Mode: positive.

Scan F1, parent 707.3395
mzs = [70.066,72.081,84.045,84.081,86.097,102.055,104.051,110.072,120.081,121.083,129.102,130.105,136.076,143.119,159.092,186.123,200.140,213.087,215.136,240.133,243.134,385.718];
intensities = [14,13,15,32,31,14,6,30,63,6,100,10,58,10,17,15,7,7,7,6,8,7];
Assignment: By mass alone: 143.119 C7H15N2O+, 102.055 C4H8NO2+, 86.097 C5H12N+, 84.081 C5H10N+, 84.045 C4H6NO+, 72.081 C4H10N+, 70.066 C4H8N+. Often a marker: 86.097 (leucine or isoleucine immonium), 84.081 (lysine or pipecolate immonium), 84.045 (glutamate or glutamine fragment); isomers are possible. It comes off at 4.3 min.

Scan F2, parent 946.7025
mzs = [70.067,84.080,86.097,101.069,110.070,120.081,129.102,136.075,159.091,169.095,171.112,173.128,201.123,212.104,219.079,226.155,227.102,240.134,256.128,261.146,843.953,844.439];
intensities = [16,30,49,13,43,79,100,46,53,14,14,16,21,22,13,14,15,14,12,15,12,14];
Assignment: By mass alone: 110.070 C5H8N3+, 84.080 C5H10N+. Often a marker: 110.070 (histidine immonium), 84.080 (lysine or pipecolate immonium); isomers are possible. It comes off at 4.4 min.

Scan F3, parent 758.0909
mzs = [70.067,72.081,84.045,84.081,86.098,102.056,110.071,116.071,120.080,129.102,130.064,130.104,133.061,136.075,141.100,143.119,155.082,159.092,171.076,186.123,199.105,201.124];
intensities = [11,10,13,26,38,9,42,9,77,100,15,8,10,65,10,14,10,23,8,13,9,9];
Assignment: By mass alone: 116.071 C5H10NO2+, 84.081 C5H10N+, 84.045 C4H6NO+, 72.081 C4H10N+. Often a marker: 84.081 (lysine or pipecolate immonium); isomers are possible. It comes off at 4.4 min.

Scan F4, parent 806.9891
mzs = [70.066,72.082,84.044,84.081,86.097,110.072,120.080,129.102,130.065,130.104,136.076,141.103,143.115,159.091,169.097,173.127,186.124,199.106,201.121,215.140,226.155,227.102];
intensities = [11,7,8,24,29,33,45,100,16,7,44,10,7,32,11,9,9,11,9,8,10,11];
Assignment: By mass alone: 141.103 C7H13N2O+, 130.065 C9H8N+, 86.097 C5H12N+, 84.081 C5H10N+, 84.044 C4H6NO+, 70.066 C4H8N+. Often a marker: 130.065 (indole methylene), 86.097 (leucine or isoleucine immonium), 84.081 (lysine or pipecolate immonium); isomers are possible. It comes off at 4.4 min.

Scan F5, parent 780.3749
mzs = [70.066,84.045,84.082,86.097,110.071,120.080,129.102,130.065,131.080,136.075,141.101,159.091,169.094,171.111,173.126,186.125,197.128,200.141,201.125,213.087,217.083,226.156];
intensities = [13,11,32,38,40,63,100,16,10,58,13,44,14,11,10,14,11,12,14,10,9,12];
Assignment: By mass alone: 131.080 C5H11N2O2+, 130.065 C9H8N+, 84.082 C5H10N+, 84.045 C4H6NO+. Often a marker: 130.065 (indole methylene), 84.082 (lysine or pipecolate immonium); isomers are possible. It comes off at 4.4 min.

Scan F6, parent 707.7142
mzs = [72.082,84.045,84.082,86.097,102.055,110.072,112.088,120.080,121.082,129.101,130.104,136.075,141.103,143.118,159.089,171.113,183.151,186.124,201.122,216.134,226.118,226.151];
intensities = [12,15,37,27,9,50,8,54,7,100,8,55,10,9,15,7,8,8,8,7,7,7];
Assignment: By mass alone: 143.118 C7H15N2O+, 141.103 C7H13N2O+, 102.055 C4H8NO2+, 86.097 C5H12N+, 84.045 C4H6NO+. Often a marker: 86.097 (leucine or isoleucine immonium); isomers are possible. It comes off at 4.4 min.

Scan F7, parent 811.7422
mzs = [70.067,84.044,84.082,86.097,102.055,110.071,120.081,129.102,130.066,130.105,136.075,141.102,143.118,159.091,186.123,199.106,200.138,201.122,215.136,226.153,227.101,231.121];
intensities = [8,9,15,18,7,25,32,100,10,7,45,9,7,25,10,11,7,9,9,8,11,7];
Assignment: By mass alone: 143.118 C7H15N2O+, 130.066 C9H8N+, 102.055 C4H8NO2+, 86.097 C5H12N+, 84.044 C4H6NO+. Often a marker: 86.097 (leucine or isoleucine immonium); isomers are possible. It comes off at 4.4 min.

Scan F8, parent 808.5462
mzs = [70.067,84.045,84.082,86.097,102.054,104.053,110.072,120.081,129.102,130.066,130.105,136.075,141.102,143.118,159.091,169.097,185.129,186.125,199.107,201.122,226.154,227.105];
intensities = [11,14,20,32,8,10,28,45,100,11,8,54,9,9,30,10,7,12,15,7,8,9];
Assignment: By mass alone: 102.054 C4H8NO2+, 86.097 C5H12N+, 84.082 C5H10N+. Often a marker: 86.097 (leucine or isoleucine immonium), 84.082 (lysine or pipecolate immonium); isomers are possible. It comes off at 4.4 min.

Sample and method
Organism or sample type: Homo sapiens
Acquired on: impact
Clinical group: inflammatory bowel disease
Material: intestinal biopsy
Repository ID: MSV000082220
